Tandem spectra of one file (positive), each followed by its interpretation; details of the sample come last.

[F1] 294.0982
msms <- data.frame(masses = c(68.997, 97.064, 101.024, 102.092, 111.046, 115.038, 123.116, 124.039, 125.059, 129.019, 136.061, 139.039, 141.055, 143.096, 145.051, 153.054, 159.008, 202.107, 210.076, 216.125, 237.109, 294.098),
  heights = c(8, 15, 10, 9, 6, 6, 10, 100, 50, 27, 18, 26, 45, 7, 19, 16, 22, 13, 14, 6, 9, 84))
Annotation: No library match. No formula scored well. Low-mass fragments fit 141.055 C7H9O3+, 129.019 C5H5O4+, 101.024 C4H5O3+. RT = 15 s

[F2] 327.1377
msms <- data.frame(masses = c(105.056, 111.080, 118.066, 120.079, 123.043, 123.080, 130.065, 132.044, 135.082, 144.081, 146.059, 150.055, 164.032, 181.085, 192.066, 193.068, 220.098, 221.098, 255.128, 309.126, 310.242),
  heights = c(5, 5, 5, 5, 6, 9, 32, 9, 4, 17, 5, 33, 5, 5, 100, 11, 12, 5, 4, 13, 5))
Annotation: Ion formula probably C15H23N2O4S+. RT = 181 s

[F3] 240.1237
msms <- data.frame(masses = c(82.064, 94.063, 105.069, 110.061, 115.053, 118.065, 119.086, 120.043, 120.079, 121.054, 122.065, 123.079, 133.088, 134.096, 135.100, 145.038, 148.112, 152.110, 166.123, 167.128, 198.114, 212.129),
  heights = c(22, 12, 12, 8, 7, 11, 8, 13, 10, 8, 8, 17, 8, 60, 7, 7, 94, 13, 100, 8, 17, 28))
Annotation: Likely Dihydroisoflavipucine, Cc1cc2c(c(=O)[nH]1)OC(C(O)CC(C)C)O2 (C12H17NO4, [M+H]+). This scan alone may not settle the call. RT = 189 s.
Possible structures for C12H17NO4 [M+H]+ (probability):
- Dihydroisoflavipucine, Cc1cc2c(c(=O)[nH]1)OC(C(O)CC(C)C)O2, p=0.73
- something else, p=0.27

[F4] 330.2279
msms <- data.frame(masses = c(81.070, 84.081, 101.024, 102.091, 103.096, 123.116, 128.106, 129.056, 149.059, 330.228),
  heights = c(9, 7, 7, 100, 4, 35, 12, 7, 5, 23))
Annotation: Fragment formulas: 128.106 C7H14NO+, 123.116 C9H15+, 102.091 C5H12NO+, 101.024 C4H5O3+, 84.081 C5H10N+, 81.070 C6H9+. Likely formula C17H31NO5 ([M+H]+, ion C17H32NO5+). Class: Fatty Acyls. RT = 161 s.
Possible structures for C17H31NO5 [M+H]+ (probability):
- CCOC(=O)CCC(=O)OC1CC(C)(C)N(CCO)C(C)(C)C1 (in silico), p=0.20
- CCOC(=O)CCC(=O)OC(C)N1C(C)(C)CC(O)CC1(C)C, p=0.03
- something else, p=0.77

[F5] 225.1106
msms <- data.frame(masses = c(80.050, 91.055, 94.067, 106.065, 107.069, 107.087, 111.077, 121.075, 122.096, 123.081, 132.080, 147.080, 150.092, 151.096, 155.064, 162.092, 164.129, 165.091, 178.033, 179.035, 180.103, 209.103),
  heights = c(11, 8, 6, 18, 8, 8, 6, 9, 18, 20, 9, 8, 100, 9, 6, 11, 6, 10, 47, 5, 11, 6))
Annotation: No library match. No formula scored well. Low-mass fragments fit 150.092 C9H12NO+, 106.065 C7H8N+, 80.050 C5H6N+. RT = 171 s

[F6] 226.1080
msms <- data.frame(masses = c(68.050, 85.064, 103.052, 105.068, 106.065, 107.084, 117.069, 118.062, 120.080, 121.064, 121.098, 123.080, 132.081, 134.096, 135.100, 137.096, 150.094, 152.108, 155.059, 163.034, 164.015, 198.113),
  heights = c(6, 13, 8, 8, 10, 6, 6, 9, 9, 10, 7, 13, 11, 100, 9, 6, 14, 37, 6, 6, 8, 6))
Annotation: The ion is C11H16NO4+. This scan alone may not settle the call. RT = 175 s

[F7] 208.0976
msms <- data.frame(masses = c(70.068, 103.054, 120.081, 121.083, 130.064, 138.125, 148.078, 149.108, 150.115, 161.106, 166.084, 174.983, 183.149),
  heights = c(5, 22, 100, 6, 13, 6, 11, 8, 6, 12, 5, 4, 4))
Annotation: Fragments: 120.081 C8H10N+, 103.054 C8H7+. Likely N-acetylphenylalanine, CC(=O)NC(Cc1ccccc1)C(=O)O (C11H13NO3, [M+H]+). Class: Carboxylic acids and derivatives. RT = 162 s.
Possible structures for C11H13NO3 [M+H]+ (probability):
- N-acetylphenylalanine, CC(=O)NC(Cc1ccccc1)C(=O)O, p=0.71
- something else, p=0.29

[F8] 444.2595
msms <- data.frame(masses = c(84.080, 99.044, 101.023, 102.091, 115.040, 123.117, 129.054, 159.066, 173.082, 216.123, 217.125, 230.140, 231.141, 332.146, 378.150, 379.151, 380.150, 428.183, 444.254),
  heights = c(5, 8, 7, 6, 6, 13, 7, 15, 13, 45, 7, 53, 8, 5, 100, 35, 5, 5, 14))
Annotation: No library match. No formula scored well. Low-mass fragments fit 123.117 C9H15+, 115.040 C5H7O3+, 102.091 C5H12NO+, 101.023 C4H5O3+, 99.044 C5H7O2+. RT = 191 s

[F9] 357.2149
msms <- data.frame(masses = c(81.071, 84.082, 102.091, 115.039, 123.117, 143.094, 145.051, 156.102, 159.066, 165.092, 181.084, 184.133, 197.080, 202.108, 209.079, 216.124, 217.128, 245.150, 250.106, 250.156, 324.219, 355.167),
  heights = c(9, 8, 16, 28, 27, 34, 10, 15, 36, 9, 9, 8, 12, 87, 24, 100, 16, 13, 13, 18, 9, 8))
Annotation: Probably not a sample metabolite as such: magnesium adduct ion, MgC17H34N2O2Cl+. RT = 178 s

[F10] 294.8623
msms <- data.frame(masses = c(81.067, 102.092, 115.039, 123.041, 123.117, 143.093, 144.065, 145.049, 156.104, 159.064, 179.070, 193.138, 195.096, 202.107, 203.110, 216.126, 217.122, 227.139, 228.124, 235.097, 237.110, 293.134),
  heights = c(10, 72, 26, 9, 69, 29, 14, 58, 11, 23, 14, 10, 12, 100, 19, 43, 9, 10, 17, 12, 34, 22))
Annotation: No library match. No formula scored well. RT = 164 s

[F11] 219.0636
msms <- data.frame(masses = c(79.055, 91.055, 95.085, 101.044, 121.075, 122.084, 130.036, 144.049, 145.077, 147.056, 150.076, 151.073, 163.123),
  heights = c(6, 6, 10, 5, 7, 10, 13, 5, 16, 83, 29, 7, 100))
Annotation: The ion is C10H12NaO4+. Another ion of the same compound would help confirm this. Much of the strong signal is not assigned to this ion. RT = 159 s

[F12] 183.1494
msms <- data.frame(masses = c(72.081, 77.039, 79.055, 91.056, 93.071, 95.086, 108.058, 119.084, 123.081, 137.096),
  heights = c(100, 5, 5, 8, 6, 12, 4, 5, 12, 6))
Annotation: The ion is C10H19N2O+. This scan alone may not settle the call. RT = 194 s

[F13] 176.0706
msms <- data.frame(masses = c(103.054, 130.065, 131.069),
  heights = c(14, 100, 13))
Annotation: Likely Indole-3-acetic acid, O=C(O)Cc1c[nH]c2ccccc12 (C10H9NO2, [M+H]+). RT = 182 s.
Possible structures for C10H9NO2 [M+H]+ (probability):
- Indole-3-acetic acid, O=C(O)Cc1c[nH]c2ccccc12, p=0.71
- something else, p=0.29

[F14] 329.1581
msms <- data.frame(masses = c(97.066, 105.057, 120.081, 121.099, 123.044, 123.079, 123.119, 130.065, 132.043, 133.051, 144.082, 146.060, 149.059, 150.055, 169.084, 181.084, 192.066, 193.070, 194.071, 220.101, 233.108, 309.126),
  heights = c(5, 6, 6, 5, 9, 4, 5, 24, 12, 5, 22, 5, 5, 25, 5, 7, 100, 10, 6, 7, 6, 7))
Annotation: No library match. No formula scored well. Low-mass fragments fit 144.082 C10H10N+, 130.065 C9H8N+, 120.081 C8H10N+, 97.066 C6H9O+. Commonly read as 130.065 (indole methylene), though other structures fit. RT = 178 s

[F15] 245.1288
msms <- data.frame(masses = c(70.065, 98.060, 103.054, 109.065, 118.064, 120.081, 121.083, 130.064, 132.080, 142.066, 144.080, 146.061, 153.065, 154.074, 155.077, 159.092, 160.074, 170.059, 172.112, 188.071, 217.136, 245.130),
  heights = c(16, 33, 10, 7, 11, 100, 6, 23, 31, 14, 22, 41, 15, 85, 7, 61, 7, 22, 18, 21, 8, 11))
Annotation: Main product ions: 159.092 C10H11N2+, 146.061 C9H8NO+, 120.081 C8H10N+, 98.060 C5H8NO+. Likely cyclo(L-Phe-D-Pro), O=C1NC(Cc2ccccc2)C(=O)N2CCCC12 or a close isomer (C14H16N2O2, [M+H]+). Class: Carboxylic acids and derivatives. RT = 174 s.
Possible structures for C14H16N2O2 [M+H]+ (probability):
- cyclo(L-Phe-D-Pro), O=C1NC(Cc2ccccc2)C(=O)N2CCCC12, p=0.84
- 3-benzyl-6-propan-2-ylidenepiperazine-2,5-dione, CC(C)=C1NC(=O)C(Cc2ccccc2)NC1=O, p=0.03
- something else, p=0.13

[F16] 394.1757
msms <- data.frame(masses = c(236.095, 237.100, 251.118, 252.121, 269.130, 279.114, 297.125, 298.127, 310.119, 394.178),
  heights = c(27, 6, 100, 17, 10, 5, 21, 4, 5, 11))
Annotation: Tentatively Fumindoline B, COc1ccc2c(c1)[nH]c1c(C=C(C)C)nc(C(=O)N3CCCC3C(=O)O)cc12 (C22H23N3O4, [M+H]+). RT = 205 s.
Possible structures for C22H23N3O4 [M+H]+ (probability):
- Fumindoline B, COc1ccc2c(c1)[nH]c1c(C=C(C)C)nc(C(=O)N3CCCC3C(=O)O)cc12, p=0.64
- something else, p=0.36

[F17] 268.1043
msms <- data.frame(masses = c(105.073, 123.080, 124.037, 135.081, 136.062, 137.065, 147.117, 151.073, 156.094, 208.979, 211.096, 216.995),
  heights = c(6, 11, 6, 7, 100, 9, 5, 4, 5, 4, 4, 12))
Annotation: [M+H]+ of C10H13N5O4; a weak lead is Adenosine, Nc1ncnc2c1ncn2C1OC(CO)C(O)C1O or something close to it. Class: Purine nucleosides. RT = 17 s.
Possible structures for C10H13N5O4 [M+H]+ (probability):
- Adenosine, Nc1ncnc2c1ncn2C1OC(CO)C(O)C1O, p=0.29
- 2-(hydroxymethyl)-5-(2-imino-1H-purin-9-yl)oxolane-3,4-diol, N=c1nc2c(c[nH]1)ncn2C1OC(CO)C(O)C1O, p=0.05
- 2-(6-aminopurin-9-yl)oxane-3,4,5-triol, Nc1ncnc2c1ncn2C1OCC(O)C(O)C1O, p=0.04
- something else, p=0.62

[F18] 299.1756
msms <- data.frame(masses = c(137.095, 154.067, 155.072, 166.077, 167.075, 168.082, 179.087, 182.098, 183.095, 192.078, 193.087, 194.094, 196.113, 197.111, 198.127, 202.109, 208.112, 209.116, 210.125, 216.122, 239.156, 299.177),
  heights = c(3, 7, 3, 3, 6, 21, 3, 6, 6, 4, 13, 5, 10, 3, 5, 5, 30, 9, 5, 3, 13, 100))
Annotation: The ion is C18H23N2O2+. This scan alone may not settle the call. RT = 166 s

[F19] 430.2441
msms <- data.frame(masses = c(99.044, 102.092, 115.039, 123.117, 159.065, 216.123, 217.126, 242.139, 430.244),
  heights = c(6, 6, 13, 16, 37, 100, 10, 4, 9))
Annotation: Likely COC(=O)CCC(=O)OCCN1C(C)(C)CC(OC(=O)CCC(=O)OC)CC1(C)C (C21H35NO8, [M+H]+). RT = 178 s.
Possible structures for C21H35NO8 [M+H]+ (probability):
- COC(=O)CCC(=O)OCCN1C(C)(C)CC(OC(=O)CCC(=O)OC)CC1(C)C, p=0.78
- something else, p=0.22

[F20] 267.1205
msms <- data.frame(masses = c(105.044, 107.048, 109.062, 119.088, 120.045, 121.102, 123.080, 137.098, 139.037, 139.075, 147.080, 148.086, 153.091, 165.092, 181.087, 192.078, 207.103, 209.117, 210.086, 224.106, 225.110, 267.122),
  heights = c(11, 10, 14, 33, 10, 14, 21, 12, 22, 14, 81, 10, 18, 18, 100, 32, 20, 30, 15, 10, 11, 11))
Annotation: Ion formula probably C12H20NaO5+. This spectrum alone may not be enough to confirm it. RT = 192 s

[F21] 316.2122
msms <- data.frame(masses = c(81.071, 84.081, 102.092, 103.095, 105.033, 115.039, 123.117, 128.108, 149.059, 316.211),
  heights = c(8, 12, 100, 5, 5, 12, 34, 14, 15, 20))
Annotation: Peaks explained: 149.059 C9H9O2+, 128.108 C7H14NO+, 123.117 C9H15+, 115.039 C5H7O3+, 102.092 C5H12NO+, 84.081 C5H10N+. Likely formula C16H29NO5 ([M+H]+, ion C16H30NO5+). RT = 138 s.
Possible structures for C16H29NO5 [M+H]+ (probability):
- COC(=O)CCC(=O)OCCN1C(C)(C)CC(O)CC1(C)C, p=0.11
- CC1(C)CC(OC(=O)CCCC(=O)O)CC(C)(C)N1CCO (in silico), p=0.03
- COC(=O)CCC(=O)OC1CC(C)(C)N(CCO)C(C)(C)C1 (in silico), p=0.03
- something else, p=0.83

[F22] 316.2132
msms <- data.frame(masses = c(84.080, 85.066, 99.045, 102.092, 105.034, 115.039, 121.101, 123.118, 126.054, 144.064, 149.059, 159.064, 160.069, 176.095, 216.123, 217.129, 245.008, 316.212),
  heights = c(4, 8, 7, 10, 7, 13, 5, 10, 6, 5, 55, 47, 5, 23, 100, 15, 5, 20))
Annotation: Tentatively COC(=O)CCC(=O)OCCN1C(C)(C)CC(O)CC1(C)C (C16H29NO5, [M+H]+). This scan alone may not settle the call. RT = 95 s.
Possible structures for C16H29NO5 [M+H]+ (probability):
- COC(=O)CCC(=O)OCCN1C(C)(C)CC(O)CC1(C)C, p=0.66
- C=C(CC(=O)OC)OOCCN1C(C)(C)CC(O)CC1(C)C, p=0.03
- something else, p=0.31

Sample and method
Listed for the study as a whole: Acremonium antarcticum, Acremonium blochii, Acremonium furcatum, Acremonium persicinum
Mass spectrometer: impact HD
Study design: Fungal isolates from a culture collection were grown on a Cheerios-based medium and profiled by LC-MS/MS for molecular networking. The runs include many fungal isolates, medium-only Cheerios controls, blanks and pooled QC.
Preparation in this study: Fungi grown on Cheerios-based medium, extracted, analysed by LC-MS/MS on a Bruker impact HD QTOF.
Method: LC-MS/MS, Bruker impact HD
Medium: Cheerios-based medium
Study: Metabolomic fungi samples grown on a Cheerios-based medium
